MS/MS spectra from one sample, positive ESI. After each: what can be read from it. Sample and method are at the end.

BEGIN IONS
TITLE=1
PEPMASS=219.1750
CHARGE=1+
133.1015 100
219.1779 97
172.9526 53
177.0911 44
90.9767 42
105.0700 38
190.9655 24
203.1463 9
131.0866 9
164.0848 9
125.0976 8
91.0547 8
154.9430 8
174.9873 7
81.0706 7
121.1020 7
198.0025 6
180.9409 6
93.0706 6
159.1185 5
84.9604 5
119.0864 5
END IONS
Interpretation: By mass alone: 133.1015 C10H13+, 131.0866 C10H11+, 121.1020 C9H13+, 105.0700 C8H9+, 93.0706 C7H9+, 91.0547 C7H7+, 81.0706 C6H9+. Retention time: 2.8 min.

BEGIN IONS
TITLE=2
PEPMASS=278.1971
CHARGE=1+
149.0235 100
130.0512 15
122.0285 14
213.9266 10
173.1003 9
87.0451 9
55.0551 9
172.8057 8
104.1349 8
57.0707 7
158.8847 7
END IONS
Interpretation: By mass alone: 87.0451 C4H7O2+, 57.0707 C4H9+, 55.0551 C4H7+. Retention time: 3.0 min.

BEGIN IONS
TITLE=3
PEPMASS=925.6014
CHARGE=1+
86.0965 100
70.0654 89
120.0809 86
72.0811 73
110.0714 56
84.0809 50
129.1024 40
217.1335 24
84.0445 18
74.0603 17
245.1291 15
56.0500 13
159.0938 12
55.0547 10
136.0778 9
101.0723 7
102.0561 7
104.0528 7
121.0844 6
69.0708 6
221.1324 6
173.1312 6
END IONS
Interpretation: By mass alone: 120.0809 C8H10N+, 102.0561 C4H8NO2+, 86.0965 C5H12N+, 84.0809 C5H10N+, 84.0445 C4H6NO+, 74.0603 C3H8NO+, 72.0811 C4H10N+, 70.0654 C4H8N+, 69.0708 C5H9+, 56.0500 C3H6N+, 55.0547 C4H7+. Retention time: 3.8 min.

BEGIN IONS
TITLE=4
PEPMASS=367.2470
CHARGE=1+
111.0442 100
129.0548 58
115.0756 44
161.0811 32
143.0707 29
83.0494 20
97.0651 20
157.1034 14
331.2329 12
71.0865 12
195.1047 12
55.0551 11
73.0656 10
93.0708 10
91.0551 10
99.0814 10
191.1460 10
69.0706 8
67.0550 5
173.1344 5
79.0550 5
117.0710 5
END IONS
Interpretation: Formula candidates: C21H35O5+ 0.63. If C21H35O5+: peaks explained: 161.0811 C7H13O4+, 143.0707 C7H11O3+, 129.0548 C6H9O3+, 117.0710 C9H9+, 115.0756 C6H11O2+, 111.0442 C6H7O2+, 99.0814 C6H11O+, 97.0651 C6H9O+, 93.0708 C7H9+, 91.0551 C7H7+, 83.0494 C5H7O+, 79.0550 C6H7+, 73.0656 C4H9O+, 71.0865 C5H11+, 69.0706 C5H9+, 67.0550 C5H7+, 55.0551 C4H7+. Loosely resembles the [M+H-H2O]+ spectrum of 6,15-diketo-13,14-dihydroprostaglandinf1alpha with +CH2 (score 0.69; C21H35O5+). Retention time: 3.9 min.

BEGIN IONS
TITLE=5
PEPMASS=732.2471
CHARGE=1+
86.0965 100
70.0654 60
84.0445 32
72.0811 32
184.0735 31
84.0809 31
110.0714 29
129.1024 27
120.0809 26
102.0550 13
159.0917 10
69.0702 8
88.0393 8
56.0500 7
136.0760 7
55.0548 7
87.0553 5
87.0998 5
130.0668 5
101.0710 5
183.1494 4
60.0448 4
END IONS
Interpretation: By mass alone: 159.0917 C10H11N2+, 120.0809 C8H10N+, 102.0550 C4H8NO2+, 88.0393 C3H6NO2+, 87.0553 C3H7N2O+, 86.0965 C5H12N+, 84.0809 C5H10N+, 84.0445 C4H6NO+, 72.0811 C4H10N+, 70.0654 C4H8N+, 69.0702 C5H9+, 56.0500 C3H6N+, 55.0548 C4H7+. Retention time: 4.3 min.

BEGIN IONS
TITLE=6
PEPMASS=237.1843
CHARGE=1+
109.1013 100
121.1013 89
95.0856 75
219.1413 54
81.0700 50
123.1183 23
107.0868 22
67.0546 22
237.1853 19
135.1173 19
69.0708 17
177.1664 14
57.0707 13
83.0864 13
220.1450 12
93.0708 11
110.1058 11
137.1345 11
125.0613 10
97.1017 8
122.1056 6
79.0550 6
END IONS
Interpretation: Ion C15H25O2+, likely [M+H]+ of C15H24O2; structure open. Retention time: 4.4 min.
Peak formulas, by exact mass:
- 237.1853 C15H25O2+ (precursor)
- 135.1173 C10H15+ loss of C5H10O2
- 121.1013 C9H13+ loss of C6H12O2
- 109.1013 C8H13+ loss of C7H12O2
- 97.1017 C7H13+ loss of C8H12O2
- 95.0856 C7H11+ loss of C8H14O2
- 93.0708 C7H9+ loss of C8H16O2
- 83.0864 C6H11+ loss of C9H14O2
- 81.0700 C6H9+ loss of C9H16O2
- 79.0550 C6H7+ loss of C9H18O2
- 69.0708 C5H9+ loss of C10H16O2
- 67.0546 C5H7+ loss of C10H18O2
- 57.0707 C4H9+ loss of C11H16O2

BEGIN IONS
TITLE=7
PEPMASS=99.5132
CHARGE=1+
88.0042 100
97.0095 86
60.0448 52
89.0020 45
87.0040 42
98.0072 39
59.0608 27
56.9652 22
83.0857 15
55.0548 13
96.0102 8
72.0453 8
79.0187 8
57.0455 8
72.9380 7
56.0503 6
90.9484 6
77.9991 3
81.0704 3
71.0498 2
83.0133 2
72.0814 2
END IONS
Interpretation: No annotation. Retention time: 4.5 min.

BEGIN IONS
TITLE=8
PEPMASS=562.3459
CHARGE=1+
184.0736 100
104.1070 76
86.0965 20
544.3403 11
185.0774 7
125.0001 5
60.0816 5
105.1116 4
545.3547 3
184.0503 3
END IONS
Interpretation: Probably PC 20:2, C28H52NO8P, as [M+H]+. Retention time: 4.7 min.
Peak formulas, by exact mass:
- 544.3403 C28H51NO7P+ loss of H2O
- 184.0736 C5H15NO4P+
- 125.0001 C2H6O4P+
- 104.1070 C5H14NO+
- 86.0965 C5H12N+
- 60.0816 C3H10N+

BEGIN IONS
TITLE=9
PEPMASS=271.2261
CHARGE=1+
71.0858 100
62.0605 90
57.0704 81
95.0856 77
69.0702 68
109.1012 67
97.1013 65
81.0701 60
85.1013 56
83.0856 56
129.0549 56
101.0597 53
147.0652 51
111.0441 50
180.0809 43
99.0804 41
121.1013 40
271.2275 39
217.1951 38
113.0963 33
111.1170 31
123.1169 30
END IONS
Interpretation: Best ion formula, uncertain: C16H31O3+. Retention time: 5.3 min.
Peak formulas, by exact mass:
- 271.2275 C16H31O3+ (precursor)
- 217.1951 C16H25+ loss of 3 H2O
- 129.0549 C6H9O3+ loss of C10H22
- 123.1169 C9H15+ loss of C7H16O3
- 121.1013 C9H13+ loss of C7H18O3
- 113.0963 C7H13O+ loss of C9H18O2
- 111.1170 C8H15+ loss of C8H16O3
- 111.0441 C6H7O2+ loss of C10H24O
- 109.1012 C8H13+ loss of C8H18O3
- 101.0597 C5H9O2+ loss of C11H22O
- 99.0804 C6H11O+ loss of C10H20O2
- 97.1013 C7H13+ loss of C9H18O3
- 95.0856 C7H11+ loss of C9H20O3
- 85.1013 C6H13+ loss of C10H18O3
- 83.0856 C6H11+ loss of C10H20O3
- 81.0701 C6H9+ loss of C10H22O3
- 71.0858 C5H11+
- 69.0702 C5H9+
- 57.0704 C4H9+

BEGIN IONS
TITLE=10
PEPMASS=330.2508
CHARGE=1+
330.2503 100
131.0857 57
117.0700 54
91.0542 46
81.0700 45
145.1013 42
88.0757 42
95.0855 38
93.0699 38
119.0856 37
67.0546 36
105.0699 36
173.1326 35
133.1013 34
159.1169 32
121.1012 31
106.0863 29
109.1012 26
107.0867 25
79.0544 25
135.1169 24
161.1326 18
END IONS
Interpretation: Best ion formula, uncertain: C22H33O2+. What was isolated is the M+1 isotope of that ion. Retention time: 5.4 min.

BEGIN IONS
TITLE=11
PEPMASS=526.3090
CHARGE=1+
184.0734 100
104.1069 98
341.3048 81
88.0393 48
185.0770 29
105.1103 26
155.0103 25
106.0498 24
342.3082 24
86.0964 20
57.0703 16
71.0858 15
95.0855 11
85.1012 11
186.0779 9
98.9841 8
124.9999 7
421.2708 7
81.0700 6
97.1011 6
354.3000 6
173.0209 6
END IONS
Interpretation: By mass alone: 106.0498 C3H8NO3+, 104.1069 C5H14NO+, 97.1011 C7H13+, 95.0855 C7H11+, 88.0393 C3H6NO2+, 86.0964 C5H12N+, 85.1012 C6H13+, 81.0700 C6H9+, 71.0858 C5H11+, 57.0703 C4H9+. Retention time: 5.5 min.

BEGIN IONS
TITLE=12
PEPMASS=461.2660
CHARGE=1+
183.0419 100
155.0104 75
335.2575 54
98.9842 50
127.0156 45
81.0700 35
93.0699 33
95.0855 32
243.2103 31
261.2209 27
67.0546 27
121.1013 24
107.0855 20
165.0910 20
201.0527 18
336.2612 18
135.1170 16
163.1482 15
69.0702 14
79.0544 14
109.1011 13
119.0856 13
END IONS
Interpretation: [M+H]+ of C23H41O7P; a weak lead is CCC=CCC=CCC=CCCCCCCCC(=O)OCC(O)COP(=O)(O)OCC or something close to it. Likely class: Glycerophospholipids. Retention time: 5.5 min.
Possible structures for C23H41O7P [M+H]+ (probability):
- CCC=CCC=CCC=CCCCCCCCC(=O)OCC(O)COP(=O)(O)OCC, p=0.43
- CCC=CCC=CCC=CCCCCCCCC(=O)OC(CO)COP(=O)(O)OCC (in silico), p=0.04
- other, p=0.53
Peak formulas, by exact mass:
- 335.2575 C21H35O3+ loss of C2H7O4P
- 261.2209 C18H29O+
- 243.2103 C18H27+
- 201.0527 C5H14O6P+
- 183.0419 C5H12O5P+
- 165.0910 C10H13O2+
- 163.1482 C12H19+
- 155.0104 C3H8O5P+
- 135.1170 C10H15+
- 127.0156 C2H8O4P+
- 121.1013 C9H13+
- 119.0856 C9H11+
- 109.1011 C8H13+
- 107.0855 C8H11+
- 98.9842 H4O4P+
- 95.0855 C7H11+
- 93.0699 C7H9+
- 81.0700 C6H9+
- 79.0544 C6H7+
- 69.0702 C5H9+
- 67.0546 C5H7+

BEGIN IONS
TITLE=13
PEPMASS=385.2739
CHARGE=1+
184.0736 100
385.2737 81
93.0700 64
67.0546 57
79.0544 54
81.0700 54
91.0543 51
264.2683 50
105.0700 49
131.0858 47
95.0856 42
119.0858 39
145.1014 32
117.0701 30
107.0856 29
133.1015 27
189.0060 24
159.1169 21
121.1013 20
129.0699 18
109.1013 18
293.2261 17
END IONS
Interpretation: By mass alone: 159.1169 C12H15+, 145.1014 C11H13+, 133.1015 C10H13+, 131.0858 C10H11+, 129.0699 C10H9+, 121.1013 C9H13+, 119.0858 C9H11+, 117.0701 C9H9+, 109.1013 C8H13+, 107.0856 C8H11+, 105.0700 C8H9+, 95.0856 C7H11+, 93.0700 C7H9+, 91.0543 C7H7+, 81.0700 C6H9+, 79.0544 C6H7+, 67.0546 C5H7+. Retention time: 5.7 min.

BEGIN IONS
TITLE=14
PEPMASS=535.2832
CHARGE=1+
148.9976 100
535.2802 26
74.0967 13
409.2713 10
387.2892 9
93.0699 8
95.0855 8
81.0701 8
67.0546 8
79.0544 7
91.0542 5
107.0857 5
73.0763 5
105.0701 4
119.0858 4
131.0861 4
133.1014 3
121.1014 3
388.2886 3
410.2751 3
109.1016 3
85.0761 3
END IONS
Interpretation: By mass alone: 95.0855 C7H11+, 93.0699 C7H9+, 81.0701 C6H9+, 79.0544 C6H7+, 74.0967 C4H12N+, 67.0546 C5H7+. Formula candidates: C28H43N2O6S+ 0.21. Retention time: 5.9 min.

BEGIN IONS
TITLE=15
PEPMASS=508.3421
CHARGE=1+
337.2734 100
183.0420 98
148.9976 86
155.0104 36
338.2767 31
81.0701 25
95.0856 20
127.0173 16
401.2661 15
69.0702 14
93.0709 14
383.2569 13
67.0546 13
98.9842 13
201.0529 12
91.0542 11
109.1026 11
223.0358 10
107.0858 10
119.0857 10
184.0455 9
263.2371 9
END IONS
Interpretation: Best ion formula, uncertain: C25H51NO7P+. Retention time: 6.0 min.
Peak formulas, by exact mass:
- 401.2661 C18H42O7P+ loss of C7H9N
- 383.2569 C18H40O6P+ loss of C7H11NO
- 337.2734 C21H37O3+ loss of C4H14NO4P
- 263.2371 C18H31O+
- 223.0358 C7H12O6P+
- 201.0529 C5H14O6P+
- 183.0420 C5H12O5P+
- 155.0104 C3H8O5P+
- 119.0857 C9H11+
- 107.0858 C8H11+
- 98.9842 H4O4P+
- 95.0856 C7H11+
- 93.0709 C7H9+
- 91.0542 C7H7+
- 81.0701 C6H9+
- 69.0702 C5H9+
- 67.0546 C5H7+

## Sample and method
Source: Mus musculus
MS platform: Q-Exactive
Preparation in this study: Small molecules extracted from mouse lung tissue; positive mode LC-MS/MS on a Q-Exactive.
Material: lung tissue
Method: positive mode LC-MS/MS, Q-Exactive
Treatment: air control
Latitude and longitude as deposited: 32.84 N, 117.26 W
Time: 6 weeks
Setting: On counter
Genotype: LDLR knockout
Medium: high-fat diet
Project: Mouse Lung Tissue Extract
Keywords: Mouse, Lung
Repository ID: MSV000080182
